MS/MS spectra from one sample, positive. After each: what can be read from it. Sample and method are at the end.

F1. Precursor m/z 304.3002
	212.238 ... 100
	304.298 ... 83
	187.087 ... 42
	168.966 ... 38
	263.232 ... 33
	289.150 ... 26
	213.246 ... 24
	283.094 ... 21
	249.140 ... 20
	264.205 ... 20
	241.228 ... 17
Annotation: Best ion formula, uncertain: C21H38N+. Some main peaks are unassigned, so the spectrum may be mixed. RT = 527 s

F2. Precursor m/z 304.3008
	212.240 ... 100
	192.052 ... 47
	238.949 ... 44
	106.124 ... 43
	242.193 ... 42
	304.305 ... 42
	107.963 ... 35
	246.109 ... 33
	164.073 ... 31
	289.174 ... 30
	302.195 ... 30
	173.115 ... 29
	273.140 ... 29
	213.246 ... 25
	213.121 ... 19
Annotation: Best ion formula, uncertain: C21H38N+. This scan alone may not settle the call. Some main peaks are unassigned, so the spectrum may be mixed. RT = 529 s

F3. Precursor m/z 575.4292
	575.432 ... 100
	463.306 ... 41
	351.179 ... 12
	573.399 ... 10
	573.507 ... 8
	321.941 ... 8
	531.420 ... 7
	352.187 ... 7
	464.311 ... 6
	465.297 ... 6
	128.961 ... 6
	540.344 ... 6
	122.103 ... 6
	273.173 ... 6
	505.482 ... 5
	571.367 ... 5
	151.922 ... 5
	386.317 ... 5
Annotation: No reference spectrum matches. Formula candidates: C35H59O6+ (40% of fragment height). RT = 530 s

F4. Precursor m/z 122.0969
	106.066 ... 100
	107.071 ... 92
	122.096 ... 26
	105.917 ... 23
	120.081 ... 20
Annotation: [M+H]+ of C8H11N; best candidate, uncertain: N,N-Dimethylaniline, CN(C)c1ccccc1. RT = 532 s.
Structure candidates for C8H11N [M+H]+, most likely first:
N,N-Dimethylaniline, CN(C)c1ccccc1 58%
2,4,6-Trimethylpyridine, Cc1cc(C)nc(C)c1 5%
other 37%
Annotated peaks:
m/z 106.066 C7H8N+
m/z 122.096 precursor

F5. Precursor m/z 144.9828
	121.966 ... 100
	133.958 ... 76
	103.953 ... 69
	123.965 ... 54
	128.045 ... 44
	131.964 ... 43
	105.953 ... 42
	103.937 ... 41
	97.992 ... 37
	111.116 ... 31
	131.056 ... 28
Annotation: Reads as inorganic or metal-containing ion. RT = 533 s

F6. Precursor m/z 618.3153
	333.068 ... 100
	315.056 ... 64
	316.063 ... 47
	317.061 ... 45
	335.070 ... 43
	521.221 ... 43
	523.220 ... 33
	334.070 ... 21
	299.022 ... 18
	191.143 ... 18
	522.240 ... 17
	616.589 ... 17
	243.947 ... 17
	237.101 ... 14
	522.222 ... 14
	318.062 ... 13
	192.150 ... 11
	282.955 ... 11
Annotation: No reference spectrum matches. Formula candidates: C29H48NO13+ (89% of fragment height). RT = 539 s

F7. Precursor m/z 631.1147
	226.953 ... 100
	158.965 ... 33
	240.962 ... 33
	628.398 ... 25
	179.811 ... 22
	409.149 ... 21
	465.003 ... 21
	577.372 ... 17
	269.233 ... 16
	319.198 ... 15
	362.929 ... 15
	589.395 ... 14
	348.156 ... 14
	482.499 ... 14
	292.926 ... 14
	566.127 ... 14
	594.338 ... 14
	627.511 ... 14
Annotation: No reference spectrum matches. Formula: undetermined. RT = 543 s

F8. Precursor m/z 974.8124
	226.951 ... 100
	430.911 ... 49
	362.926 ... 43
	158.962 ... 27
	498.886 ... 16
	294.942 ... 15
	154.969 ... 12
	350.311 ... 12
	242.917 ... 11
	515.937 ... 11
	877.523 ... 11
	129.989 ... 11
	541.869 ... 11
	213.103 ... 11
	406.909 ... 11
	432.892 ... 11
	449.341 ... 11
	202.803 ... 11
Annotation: Best ion formula, uncertain: C63H108NO6+. Some main peaks are unassigned, so the spectrum may be mixed. RT = 546 s

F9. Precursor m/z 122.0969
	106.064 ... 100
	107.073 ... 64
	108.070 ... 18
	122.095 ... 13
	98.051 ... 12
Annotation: [M+H]+ of C8H11N; best candidate, uncertain: N,N-Dimethylaniline, CN(C)c1ccccc1. RT = 547 s.
Structure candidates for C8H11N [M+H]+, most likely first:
N,N-Dimethylaniline, CN(C)c1ccccc1 66%
other 34%
Annotated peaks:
m/z 106.064 C7H8N+
m/z 122.095 precursor

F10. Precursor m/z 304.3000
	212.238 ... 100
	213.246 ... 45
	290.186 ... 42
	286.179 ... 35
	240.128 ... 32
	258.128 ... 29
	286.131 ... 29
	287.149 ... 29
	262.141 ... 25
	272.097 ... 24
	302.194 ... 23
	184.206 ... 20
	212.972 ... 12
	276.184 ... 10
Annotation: Composition C21H38N+; not identified further. Some main peaks are unassigned, so the spectrum may be mixed. RT = 547 s

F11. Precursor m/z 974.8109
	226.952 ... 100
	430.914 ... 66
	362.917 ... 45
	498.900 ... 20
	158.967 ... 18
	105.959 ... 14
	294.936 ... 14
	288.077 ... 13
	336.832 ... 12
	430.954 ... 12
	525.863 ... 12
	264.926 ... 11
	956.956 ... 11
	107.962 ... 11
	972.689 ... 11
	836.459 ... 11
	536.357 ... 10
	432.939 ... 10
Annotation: Best ion formula, uncertain: C63H108NO6+. Some main peaks are unassigned, so the spectrum may be mixed. RT = 548 s

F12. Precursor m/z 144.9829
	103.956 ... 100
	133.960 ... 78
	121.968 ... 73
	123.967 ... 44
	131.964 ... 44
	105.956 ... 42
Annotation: Reads as inorganic or metal-containing ion. RT = 548 s

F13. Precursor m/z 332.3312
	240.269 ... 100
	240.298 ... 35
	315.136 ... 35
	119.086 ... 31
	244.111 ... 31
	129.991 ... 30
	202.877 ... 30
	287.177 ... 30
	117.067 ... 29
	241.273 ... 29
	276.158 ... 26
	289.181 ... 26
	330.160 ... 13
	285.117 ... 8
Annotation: Tentatively Benzyl-dimethyl-tetradecylammonium, CCCCCCCCCCCCCC[N+](C)(C)Cc1ccccc1 or a related isomer (C23H42N, [M]+). Some main peaks are unassigned, so the spectrum may be mixed. RT = 549 s

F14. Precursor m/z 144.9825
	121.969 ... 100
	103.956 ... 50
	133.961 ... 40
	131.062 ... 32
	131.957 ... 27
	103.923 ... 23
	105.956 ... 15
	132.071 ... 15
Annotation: Likely iron adduct ion: FeC3H7NO2+. RT = 550 s

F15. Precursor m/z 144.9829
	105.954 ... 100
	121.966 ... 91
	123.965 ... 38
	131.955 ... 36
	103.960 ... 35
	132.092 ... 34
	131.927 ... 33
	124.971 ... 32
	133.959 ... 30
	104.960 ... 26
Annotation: Best ion formula, uncertain: C5H2N2NaS+. Some main peaks are unassigned, so the spectrum may be mixed. RT = 551 s

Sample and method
Mass spectrometer: maXis
Sample metadata: method: Bruker maXis qTOF, positive ESI, C18 reversed phase LC-MS/MS; run type: standard; material: natural product library compound MLS001141389
Dataset: NIH Natural Products Library
Accession: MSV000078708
